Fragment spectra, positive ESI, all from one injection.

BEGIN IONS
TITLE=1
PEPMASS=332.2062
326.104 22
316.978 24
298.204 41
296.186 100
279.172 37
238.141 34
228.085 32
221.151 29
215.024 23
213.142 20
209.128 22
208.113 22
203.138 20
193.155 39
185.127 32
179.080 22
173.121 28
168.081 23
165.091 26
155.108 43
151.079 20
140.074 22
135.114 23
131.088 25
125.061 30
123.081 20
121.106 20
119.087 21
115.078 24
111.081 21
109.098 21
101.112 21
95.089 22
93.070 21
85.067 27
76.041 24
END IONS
Best ion formula, uncertain: C16H30NO6+. The call may need more than this one scan. RT 3.1 min.

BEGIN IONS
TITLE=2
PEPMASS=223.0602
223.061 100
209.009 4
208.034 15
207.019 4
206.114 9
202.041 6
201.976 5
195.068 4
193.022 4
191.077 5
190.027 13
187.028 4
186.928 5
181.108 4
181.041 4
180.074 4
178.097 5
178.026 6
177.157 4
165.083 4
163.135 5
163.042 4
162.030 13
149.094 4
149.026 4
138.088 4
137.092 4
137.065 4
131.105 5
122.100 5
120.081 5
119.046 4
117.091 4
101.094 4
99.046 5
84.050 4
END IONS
Not annotated. RT 3.1 min.

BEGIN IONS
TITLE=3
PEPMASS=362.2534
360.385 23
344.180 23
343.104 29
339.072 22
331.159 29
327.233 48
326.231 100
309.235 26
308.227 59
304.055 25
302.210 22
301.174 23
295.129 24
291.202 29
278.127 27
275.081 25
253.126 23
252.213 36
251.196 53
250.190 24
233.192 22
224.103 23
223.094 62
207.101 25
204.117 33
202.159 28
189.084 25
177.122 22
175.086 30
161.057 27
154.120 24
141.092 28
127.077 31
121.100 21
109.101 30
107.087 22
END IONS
Neutral losses: 2 H2O to 326.231. Low-mass fragments fit 141.092 C8H13O2+, 109.101 C8H13+. RT 3.1 min.

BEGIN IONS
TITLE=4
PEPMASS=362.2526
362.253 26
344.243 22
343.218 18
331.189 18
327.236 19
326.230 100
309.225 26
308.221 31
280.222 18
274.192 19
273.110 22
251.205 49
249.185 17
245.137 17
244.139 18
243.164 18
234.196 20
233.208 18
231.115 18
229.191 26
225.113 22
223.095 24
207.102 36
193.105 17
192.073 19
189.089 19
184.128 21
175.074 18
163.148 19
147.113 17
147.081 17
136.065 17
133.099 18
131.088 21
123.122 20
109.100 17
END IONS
Best ion formula, uncertain: C18H36NO6+. The call may need more than this one scan. Some main peaks are unassigned, so the spectrum may be mixed. RT 3.1 min.

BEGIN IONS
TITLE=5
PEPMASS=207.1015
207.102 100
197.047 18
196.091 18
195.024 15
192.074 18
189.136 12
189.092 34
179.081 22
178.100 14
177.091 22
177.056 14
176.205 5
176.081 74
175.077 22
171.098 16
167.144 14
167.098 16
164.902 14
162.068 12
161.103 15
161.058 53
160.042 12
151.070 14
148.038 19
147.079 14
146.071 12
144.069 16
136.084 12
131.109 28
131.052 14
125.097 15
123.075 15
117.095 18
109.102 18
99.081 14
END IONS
Best ion formula, uncertain: C12H15O3+. Some main peaks are unassigned, so the spectrum may be mixed. RT 3.1 min.

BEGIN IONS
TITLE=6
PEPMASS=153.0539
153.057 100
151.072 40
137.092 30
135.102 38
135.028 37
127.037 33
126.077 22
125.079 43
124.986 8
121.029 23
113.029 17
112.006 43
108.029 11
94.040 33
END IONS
Low-mass fragments fit 94.040 C4H4N3+. RT 3.1 min.

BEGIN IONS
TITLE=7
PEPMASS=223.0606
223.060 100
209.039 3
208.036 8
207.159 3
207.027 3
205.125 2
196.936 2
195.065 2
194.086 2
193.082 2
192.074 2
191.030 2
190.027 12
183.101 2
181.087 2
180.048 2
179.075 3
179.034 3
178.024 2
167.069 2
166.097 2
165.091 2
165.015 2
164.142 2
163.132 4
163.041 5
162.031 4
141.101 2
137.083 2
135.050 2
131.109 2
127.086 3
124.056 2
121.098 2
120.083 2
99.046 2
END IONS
Ion formula C11H11O5+; adduct and structure open. RT 3.1 min.

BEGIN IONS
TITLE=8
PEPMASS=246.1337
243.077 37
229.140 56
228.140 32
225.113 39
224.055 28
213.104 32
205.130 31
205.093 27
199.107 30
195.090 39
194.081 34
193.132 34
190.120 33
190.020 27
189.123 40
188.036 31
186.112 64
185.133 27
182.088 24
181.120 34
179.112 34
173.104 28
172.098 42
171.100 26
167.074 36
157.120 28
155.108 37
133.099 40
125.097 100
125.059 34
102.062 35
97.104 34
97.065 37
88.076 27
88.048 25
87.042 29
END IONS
Best ion formula, uncertain: C11H20NO5+. A better scan would help confirm this. Some main peaks are unassigned, so the spectrum may be mixed. RT 3.2 min.

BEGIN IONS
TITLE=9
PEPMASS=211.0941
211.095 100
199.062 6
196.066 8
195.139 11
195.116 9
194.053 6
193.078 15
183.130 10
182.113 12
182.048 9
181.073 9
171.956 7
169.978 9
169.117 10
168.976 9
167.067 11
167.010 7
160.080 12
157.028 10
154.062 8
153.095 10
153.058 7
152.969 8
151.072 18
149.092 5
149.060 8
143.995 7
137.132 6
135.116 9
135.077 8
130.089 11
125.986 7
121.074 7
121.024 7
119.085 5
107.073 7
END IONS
Best ion formula, uncertain: C9H16NaO4+. RT 3.2 min.

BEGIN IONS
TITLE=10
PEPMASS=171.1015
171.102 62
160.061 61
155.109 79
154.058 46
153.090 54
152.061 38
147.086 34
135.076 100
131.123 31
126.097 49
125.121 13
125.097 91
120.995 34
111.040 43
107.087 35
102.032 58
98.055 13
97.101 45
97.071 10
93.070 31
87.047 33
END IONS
Ion formula C9H15O3+; adduct and structure open. RT 3.2 min.

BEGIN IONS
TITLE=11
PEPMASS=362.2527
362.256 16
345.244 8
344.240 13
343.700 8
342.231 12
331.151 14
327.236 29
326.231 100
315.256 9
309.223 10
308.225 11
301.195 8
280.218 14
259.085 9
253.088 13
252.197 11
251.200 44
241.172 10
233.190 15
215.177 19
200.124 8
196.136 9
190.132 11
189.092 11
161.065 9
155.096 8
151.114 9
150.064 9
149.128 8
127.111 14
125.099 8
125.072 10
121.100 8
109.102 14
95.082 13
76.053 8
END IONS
Best ion formula, uncertain: C18H36NO6+. The call may need more than this one scan. RT 3.2 min.

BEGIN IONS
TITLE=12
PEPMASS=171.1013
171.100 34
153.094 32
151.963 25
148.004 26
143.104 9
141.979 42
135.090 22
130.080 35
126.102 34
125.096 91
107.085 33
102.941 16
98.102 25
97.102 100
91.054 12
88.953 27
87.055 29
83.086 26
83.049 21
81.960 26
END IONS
Ion C9H15O3+, likely [M+H]+ of C9H14O3; structure open. RT 3.2 min.

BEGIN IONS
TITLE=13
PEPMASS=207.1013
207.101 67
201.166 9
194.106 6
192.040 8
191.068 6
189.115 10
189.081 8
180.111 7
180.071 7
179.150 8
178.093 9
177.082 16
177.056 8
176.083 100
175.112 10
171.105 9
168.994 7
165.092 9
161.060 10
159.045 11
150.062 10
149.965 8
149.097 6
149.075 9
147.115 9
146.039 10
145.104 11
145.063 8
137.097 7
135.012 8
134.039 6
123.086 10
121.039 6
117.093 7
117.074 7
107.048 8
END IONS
Best ion formula, uncertain: C12H15O3+. (p = 0.81). RT 3.2 min.
Structure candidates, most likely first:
- 3,4,5-Trimethoxycinnamyl alcohol, COc1cc(C=CCO)cc(OC)c1OC as [M+H-H2O]+ 0.10
- 6,7-dimethoxy-4-methyl-1H-isochromene, COc1cc2c(cc1OC)C(C)=COC2 as [M+H]+ 0.04
- other 0.86
Peaks:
- m/z 137.097 C9H13O+ (loss of C3H2O2)
- m/z 149.097 C10H13O+ (loss of C2H2O2)
- m/z 161.060 C10H9O2+ (loss of C2H6O)
- m/z 176.083 C11H12O2+•
- m/z 207.101 C12H15O3+ (precursor)

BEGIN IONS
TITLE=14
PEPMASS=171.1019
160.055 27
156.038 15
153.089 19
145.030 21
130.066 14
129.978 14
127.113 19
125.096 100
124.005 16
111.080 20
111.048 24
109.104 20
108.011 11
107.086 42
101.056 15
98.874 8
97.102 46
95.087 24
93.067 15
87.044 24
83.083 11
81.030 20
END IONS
Ion formula C9H15O3+; adduct and structure open. RT 3.2 min.

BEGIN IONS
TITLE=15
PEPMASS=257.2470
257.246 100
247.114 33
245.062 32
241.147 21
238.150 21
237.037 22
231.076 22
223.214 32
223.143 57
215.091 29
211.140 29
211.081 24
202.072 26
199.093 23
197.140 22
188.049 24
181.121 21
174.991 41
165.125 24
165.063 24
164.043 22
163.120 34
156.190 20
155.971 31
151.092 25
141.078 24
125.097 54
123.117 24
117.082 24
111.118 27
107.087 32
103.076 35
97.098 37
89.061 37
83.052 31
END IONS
Best ion formula, uncertain: C16H33O2+. A better scan would help confirm this. Some main peaks are unassigned, so the spectrum may be mixed. RT 3.2 min.

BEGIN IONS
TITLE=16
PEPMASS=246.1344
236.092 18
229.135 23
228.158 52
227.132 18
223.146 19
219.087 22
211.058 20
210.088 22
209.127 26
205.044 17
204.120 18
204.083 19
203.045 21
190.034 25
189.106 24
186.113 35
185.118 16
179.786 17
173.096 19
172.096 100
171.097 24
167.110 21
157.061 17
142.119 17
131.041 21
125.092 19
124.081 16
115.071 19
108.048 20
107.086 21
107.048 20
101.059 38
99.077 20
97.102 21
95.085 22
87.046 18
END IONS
Best ion formula, uncertain: C11H20NO5+. A better scan would help confirm this. Some main peaks are unassigned, so the spectrum may be mixed. RT 3.2 min.

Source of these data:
Sample origin: Homo sapiens
Instrument: maXis
Study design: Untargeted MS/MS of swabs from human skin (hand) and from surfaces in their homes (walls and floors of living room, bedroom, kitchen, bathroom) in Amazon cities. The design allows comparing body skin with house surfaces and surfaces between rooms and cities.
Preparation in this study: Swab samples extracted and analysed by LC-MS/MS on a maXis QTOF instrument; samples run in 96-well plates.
Material: skin of right hand
Title: Amazon skin and environmental samples
